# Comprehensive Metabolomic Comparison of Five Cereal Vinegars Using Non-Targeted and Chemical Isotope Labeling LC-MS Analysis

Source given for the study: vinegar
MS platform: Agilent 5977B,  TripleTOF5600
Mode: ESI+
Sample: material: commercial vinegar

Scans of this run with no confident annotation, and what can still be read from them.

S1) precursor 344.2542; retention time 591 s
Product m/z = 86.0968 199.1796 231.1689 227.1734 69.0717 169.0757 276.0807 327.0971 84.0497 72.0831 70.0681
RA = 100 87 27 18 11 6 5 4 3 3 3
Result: Small ions: 86.0968 C5H12N+. Possible markers: 86.0968 (leucine or isoleucine immonium). Candidate ion formulas, none certain: C17H34N3O4+, score 0.13.

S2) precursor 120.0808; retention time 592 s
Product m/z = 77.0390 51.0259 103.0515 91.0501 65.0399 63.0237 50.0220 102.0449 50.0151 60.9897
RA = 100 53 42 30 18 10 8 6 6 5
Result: Composition C8H10N+; not identified further. Possibly formed in the source.

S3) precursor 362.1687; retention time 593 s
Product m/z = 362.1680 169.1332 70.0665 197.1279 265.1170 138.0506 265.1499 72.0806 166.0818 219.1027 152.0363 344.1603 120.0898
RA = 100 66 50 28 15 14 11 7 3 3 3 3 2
annotation = [precursor] [C9H17N2O+] - [C10H17N2O2+] - - - [C4H10N+] [C4H12N3O4+] [C13H15O3+] - - -
Result: [M+Na]+ of C16H25N3O5; a weak lead is CCC(C)C(NC(=O)C1CCC(=O)N1)C(=O)N1CCCC1C(=O)O or something close to it. Another ion of the same compound would help confirm this.

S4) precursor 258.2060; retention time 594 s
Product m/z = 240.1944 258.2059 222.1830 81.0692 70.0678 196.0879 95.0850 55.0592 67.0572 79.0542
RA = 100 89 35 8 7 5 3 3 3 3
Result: Ion formula probably C14H28NO3+. A better scan would help confirm this.

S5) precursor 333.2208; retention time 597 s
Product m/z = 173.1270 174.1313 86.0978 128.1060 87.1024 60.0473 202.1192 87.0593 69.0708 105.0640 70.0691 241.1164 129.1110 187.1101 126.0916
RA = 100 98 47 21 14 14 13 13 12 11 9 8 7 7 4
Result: Composition C15H30N3O5+; not identified further. What was isolated is the M+1 isotope of that ion.

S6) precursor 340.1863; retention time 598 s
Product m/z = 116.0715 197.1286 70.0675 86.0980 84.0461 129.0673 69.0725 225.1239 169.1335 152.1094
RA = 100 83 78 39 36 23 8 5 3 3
annotation = [C5H10NO2+] [C10H17N2O2+] - - - - - [C11H17N2O3+] - -
Result: Ion formula probably C16H26N3O5+. Another ion of the same compound would help confirm this.

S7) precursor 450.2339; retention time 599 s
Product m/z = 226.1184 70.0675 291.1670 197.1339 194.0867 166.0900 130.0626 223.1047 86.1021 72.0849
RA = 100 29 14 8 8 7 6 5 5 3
annotation = [C10H16N3O3+] - [C11H23N4O5+] [C15H17+] - - - [C6H15N4O5+] - -
Result: Ion formula probably C21H32N5O6+.

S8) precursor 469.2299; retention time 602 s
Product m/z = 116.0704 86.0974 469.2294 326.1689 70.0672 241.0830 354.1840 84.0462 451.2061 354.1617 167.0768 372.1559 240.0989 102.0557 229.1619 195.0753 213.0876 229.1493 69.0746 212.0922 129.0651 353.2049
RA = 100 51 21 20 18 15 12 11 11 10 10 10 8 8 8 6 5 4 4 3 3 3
annotation = [C5H10NO2+] [C5H12N+] [precursor] - - [C10H13N2O5+] [C20H24N3O3+] - - - - [C19H22N3O5+ (C2H11NO3 lost)] [C10H14N3O4+] [C4H8NO2+] - - [C9H13N2O4+] - - - - -
Result: C21H33N4O8+; most likely C21H32N4O8 as [M+H]+. No structure assigned. Likely class: Polypeptides.
Chance of each structure for C21H34N4O9 [M+H-H2O]+: CCC(C)C(NC(=O)C(CCC(=O)O)NC(=O)C(N)CCC(=O)O)C(=O)N1CCCC1C(=O)O (in silico) 0.14 | none of these 0.86

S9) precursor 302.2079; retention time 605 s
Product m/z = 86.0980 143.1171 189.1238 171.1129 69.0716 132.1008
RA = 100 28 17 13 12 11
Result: Ion formula probably C14H28N3O4+. A better scan would help confirm this. Much of the strong signal is not assigned to this ion.

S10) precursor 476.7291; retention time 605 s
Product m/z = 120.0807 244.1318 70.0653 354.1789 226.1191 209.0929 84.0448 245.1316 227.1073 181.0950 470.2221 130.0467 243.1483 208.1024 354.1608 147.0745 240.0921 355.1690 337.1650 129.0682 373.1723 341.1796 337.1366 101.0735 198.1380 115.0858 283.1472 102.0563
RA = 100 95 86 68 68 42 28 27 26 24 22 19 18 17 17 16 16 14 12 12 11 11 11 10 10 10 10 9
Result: Small ions: 120.0807 C8H10N+, 115.0858 C5H11N2O+, 84.0448 C4H6NO+, 70.0653 C4H8N+. Possible markers: 120.0807 (phenylalanine immonium), 84.0448 (glutamate or glutamine fragment), 70.0653 (proline immonium).

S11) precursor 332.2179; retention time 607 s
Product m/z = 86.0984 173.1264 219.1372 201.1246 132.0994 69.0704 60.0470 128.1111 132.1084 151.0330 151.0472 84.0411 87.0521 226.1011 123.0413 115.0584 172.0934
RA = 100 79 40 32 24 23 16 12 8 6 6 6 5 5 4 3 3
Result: Composition C15H30N3O5+; not identified further. A better scan would help confirm this. Much of the strong signal is not assigned to this ion.

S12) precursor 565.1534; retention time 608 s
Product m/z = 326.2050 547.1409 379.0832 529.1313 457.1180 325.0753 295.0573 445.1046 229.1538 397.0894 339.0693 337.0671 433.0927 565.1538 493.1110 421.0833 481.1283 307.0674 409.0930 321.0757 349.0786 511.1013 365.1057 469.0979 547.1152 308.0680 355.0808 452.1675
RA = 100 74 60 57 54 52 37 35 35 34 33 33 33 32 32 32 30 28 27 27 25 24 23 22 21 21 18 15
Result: C26H29O14+; most likely C26H28O14 as [M+H]+. No structure assigned.

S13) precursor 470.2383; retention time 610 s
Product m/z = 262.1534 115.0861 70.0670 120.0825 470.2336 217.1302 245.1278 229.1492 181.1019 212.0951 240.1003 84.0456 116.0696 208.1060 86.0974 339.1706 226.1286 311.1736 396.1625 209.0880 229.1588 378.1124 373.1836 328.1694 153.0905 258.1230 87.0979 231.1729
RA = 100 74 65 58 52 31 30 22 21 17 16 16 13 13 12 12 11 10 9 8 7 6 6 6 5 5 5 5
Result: Small ions: 115.0861 C5H11N2O+, 86.0974 C5H12N+, 84.0456 C4H6NO+. Possible markers: 84.0456 (glutamate or glutamine fragment).

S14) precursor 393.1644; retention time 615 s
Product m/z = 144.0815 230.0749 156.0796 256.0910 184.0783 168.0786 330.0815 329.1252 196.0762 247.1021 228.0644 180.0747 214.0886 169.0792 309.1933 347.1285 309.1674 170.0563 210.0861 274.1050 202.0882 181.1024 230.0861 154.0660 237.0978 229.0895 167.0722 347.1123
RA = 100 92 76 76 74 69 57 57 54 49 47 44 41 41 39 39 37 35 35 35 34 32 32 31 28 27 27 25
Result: Ion formula probably C19H25N2O7+. A better scan would help confirm this.

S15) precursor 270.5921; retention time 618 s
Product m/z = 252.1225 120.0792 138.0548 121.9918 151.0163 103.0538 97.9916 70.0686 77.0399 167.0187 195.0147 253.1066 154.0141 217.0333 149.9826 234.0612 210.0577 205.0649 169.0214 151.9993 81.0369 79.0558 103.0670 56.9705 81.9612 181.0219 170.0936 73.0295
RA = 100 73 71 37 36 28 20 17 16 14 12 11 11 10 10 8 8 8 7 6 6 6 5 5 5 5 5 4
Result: Unassigned.

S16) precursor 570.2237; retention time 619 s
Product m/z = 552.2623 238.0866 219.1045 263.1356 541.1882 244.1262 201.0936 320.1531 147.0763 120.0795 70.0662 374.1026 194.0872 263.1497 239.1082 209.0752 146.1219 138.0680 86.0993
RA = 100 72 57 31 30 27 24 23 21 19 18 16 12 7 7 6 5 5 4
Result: Small ions: 147.0763 C5H11N2O3+, 70.0662 C4H8N+. Possible markers: 70.0662 (proline immonium).

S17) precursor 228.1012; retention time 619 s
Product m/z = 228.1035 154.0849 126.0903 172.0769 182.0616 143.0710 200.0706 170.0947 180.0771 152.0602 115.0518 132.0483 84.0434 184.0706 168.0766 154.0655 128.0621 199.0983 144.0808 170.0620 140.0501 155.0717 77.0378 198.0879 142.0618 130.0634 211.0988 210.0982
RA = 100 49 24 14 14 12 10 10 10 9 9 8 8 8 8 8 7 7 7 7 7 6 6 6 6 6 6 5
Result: Composition C14H14NO2+; not identified further. A better scan would help confirm this.

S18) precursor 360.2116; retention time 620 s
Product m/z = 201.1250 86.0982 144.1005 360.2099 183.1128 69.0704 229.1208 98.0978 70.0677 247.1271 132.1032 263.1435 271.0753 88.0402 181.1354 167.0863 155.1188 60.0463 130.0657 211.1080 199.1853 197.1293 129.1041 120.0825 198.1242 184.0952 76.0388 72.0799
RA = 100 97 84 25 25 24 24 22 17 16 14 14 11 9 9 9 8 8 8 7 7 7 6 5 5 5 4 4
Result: Ion formula probably C16H30N3O6+. A better scan would help confirm this.

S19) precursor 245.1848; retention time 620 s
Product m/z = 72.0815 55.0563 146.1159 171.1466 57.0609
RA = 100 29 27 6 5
annotation = [C4H10N+] - - - -
Result: C12H25N2O3+; most likely C12H24N2O3 as [M+H]+. No structure assigned. Likely class: Carboxylic acids and derivatives. A better scan would help confirm this.
